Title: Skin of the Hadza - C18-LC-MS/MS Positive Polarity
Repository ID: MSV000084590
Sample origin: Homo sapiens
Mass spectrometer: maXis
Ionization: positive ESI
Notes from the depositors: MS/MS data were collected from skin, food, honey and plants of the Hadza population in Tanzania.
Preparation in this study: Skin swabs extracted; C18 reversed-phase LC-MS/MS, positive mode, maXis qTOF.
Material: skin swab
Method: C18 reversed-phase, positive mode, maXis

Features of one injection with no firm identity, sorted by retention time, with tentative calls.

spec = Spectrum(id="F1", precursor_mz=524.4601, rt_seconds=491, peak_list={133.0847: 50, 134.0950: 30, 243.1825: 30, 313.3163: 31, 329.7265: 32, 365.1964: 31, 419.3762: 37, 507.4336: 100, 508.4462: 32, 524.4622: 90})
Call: Neutral losses: NH3 to 507.4336.

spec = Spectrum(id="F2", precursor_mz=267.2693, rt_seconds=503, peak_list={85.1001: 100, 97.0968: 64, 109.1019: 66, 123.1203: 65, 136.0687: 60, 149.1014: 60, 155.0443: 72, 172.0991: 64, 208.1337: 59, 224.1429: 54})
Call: Composition C18H35O+; not identified further. Much of the strong signal is not assigned to this ion.

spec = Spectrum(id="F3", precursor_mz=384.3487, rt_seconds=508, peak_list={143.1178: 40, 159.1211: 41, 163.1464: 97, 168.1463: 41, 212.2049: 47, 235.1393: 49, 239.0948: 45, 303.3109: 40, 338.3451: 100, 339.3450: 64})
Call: Ion formula probably C23H46NO3+. Much of the strong signal is not assigned to this ion.

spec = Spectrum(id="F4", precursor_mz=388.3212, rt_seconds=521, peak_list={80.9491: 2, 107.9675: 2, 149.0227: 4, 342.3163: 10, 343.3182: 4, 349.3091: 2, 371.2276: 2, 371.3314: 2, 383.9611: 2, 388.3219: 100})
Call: Ion formula probably C25H42NO2+.

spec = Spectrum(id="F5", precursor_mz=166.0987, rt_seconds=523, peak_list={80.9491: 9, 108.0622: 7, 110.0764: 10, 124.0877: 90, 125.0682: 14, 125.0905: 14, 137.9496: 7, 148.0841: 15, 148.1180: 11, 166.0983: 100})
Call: Ion C8H12N3O+, likely [M+H]+ of C8H11N3O; structure open. A better scan would help confirm this. (p = 0.79).
Peak formulas, by exact mass: 124.0877 C6H10N3+ (loss of C2H2O); 166.0983 C8H12N3O+ precursor

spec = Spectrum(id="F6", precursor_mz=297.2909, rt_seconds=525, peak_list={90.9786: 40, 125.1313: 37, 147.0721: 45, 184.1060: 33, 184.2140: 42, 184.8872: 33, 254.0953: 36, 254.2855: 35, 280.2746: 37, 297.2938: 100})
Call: Neutral losses: HNCO to 254.2855.

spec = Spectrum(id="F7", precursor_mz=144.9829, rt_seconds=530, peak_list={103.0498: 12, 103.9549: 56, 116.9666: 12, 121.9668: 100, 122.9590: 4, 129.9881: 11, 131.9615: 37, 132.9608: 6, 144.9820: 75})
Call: Likely inorganic or metal-containing ion. (p = 0.80)

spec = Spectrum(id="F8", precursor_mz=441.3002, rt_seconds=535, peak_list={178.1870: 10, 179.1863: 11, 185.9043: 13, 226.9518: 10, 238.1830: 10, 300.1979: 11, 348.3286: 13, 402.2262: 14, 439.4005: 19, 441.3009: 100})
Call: Ion formula probably C26H42NaO4+. Another ion of the same compound would help confirm this.
